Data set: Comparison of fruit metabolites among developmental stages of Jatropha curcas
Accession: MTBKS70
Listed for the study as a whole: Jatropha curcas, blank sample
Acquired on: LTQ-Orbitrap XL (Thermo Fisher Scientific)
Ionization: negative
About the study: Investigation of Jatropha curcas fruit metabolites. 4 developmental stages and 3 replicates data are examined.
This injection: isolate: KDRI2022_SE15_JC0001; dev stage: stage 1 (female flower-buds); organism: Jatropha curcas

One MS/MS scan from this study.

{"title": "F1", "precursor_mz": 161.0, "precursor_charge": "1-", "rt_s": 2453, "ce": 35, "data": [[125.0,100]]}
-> Tentative composition C6H3Cl2O-. A better scan would help confirm this.
